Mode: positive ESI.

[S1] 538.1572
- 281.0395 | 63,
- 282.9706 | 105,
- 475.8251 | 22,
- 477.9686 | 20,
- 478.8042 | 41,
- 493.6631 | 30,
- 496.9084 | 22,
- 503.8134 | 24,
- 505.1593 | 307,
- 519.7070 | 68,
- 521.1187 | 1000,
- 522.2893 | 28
Tentative formulas, best first: C24H28NO13+ 0.41. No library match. Elutes at 2.3 min.

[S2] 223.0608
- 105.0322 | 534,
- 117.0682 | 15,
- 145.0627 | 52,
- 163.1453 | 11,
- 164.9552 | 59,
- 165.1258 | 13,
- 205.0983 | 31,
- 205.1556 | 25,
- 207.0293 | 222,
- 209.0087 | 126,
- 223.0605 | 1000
Tentative formulas, best first: C12H7N4O+ 0.15. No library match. Elutes at 7.2 min.

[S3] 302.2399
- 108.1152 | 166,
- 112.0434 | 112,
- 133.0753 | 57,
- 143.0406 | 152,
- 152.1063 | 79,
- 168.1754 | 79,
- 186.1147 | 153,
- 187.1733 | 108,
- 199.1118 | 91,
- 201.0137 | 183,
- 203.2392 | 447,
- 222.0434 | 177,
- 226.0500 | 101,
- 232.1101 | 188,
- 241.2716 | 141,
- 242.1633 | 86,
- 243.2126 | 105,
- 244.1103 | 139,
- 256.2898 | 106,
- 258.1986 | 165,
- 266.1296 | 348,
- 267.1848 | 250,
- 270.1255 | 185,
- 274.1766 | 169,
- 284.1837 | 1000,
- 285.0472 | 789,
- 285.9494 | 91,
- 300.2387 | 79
Formula: undetermined. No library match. Elutes at 4.3 min.

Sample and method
Species: Homo sapiens
Instrument: LTQ Orbitrap Velos
Run details: time: 24 h; material: cultured lung cells, lipid extract; strain: Calu-3; method: lipidomics LC-MS/MS, positive mode, C18 column, LTQ Orbitrap Velos; extract: MPLEx chloroform/methanol, organic phase (lipids); treatment: pandemic H1N1 influenza virus (Cal04)
Title: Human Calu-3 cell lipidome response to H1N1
Keywords: omics, lipidomics, H7N9
Accession: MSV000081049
